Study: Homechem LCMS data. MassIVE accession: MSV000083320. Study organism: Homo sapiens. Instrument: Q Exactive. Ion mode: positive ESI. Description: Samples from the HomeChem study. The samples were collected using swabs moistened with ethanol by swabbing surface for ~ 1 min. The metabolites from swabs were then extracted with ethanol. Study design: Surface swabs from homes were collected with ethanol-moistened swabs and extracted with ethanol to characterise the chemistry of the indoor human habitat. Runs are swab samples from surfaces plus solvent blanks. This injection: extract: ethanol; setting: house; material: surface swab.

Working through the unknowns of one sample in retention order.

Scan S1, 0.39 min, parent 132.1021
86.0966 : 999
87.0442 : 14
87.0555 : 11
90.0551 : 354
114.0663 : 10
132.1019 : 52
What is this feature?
[M+H]+ of C6H13NO2; a weak lead is Leucine, CC(C)CC(N)C(=O)O or something close to it.
Fragment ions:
86.0966 = C5H12N+ loss of CH2O2
90.0551 = C3H8NO2+ loss of C3H6
132.1019 = C6H14NO2+ precursor
Structure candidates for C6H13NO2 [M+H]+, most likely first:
Leucine, CC(C)CC(N)C(=O)O (55%)
Isoleucine, CCC(C)C(N)C(=O)O (6%)
other (39%)

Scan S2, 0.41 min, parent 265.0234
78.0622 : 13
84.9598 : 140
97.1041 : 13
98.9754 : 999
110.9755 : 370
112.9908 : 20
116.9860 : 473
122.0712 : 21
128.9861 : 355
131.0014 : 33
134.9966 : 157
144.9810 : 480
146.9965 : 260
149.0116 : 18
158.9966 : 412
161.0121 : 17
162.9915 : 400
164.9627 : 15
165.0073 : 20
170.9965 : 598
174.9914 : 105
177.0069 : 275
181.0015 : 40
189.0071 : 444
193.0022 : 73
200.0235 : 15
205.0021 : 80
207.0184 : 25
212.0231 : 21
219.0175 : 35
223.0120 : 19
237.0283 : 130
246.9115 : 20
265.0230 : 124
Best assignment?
Reads as calcium adduct ion (CaC7H13O8+).

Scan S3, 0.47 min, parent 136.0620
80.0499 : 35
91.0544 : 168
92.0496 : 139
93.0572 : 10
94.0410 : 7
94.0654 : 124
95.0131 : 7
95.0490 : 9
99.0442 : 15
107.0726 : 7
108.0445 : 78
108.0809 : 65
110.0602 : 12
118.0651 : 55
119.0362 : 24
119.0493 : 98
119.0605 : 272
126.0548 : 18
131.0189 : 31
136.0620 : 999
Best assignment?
Best ion formula, uncertain: C5H6N5+.
